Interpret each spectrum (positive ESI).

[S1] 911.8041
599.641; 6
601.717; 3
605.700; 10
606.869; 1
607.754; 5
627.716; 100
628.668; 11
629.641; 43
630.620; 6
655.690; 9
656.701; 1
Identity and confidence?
The ion is C57H108NaO6+. This scan alone may not settle the call. RT = 29.4 min

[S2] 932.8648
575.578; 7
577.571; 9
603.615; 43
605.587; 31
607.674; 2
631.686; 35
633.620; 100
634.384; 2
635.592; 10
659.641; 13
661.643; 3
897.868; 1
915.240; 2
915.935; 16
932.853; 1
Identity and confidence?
C59H114NO6+; most likely C59H110O6 as [M+NH4]+. No structure assigned. Likely class: Glycerolipids. This scan alone may not settle the call. Estimated probability 0.93. RT = 29.5 min

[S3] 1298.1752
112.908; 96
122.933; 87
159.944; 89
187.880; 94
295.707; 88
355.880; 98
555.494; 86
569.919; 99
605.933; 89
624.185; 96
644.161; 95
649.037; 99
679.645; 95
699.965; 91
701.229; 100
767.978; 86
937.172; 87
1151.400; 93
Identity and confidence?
The ion is C90H153O4+. This ion alone may not settle the call. RT = 29.5 min

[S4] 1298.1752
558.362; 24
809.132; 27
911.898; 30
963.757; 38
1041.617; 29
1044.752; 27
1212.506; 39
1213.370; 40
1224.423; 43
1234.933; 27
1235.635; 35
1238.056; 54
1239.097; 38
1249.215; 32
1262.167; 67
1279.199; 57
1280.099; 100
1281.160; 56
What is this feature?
The ion is C90H153O4+. This ion alone may not settle the call. RT = 29.5 min

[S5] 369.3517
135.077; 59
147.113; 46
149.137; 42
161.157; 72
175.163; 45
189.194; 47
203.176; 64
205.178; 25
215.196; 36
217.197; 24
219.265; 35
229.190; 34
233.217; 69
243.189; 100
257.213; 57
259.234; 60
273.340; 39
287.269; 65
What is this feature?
Tentative composition C27H45+. This scan alone may not settle the call. Much of the strong signal is not assigned to this ion. RT = 29.5 min

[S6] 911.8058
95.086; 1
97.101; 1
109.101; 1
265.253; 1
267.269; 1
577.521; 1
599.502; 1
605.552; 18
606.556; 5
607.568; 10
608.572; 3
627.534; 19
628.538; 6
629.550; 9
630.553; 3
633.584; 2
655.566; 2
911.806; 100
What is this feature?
Fragments: 655.566 C41H76NaO4+, 627.534 C39H72NaO4+, 607.568 C39H75O4+, 605.552 C39H73O4+. C57H108NaO6+; most likely C57H108O6 as [M+Na]+. No structure assigned. Likely class: Glycerolipids. Estimated probability 0.87. RT = 29.6 min

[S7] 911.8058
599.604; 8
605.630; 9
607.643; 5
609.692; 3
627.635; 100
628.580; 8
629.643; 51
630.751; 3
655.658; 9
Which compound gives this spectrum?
The ion is C57H108NaO6+. This scan alone may not settle the call. RT = 29.6 min

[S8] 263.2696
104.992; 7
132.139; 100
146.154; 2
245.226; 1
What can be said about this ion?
Tentative composition C14H35N2O2+. Estimated probability 0.74. RT = 29.7 min

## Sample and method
Source: Homo sapiens
MS platform: LTQ Velos ETD
Method: LC-MS/MS lipidomics, positive mode
Material: blood plasma
Project: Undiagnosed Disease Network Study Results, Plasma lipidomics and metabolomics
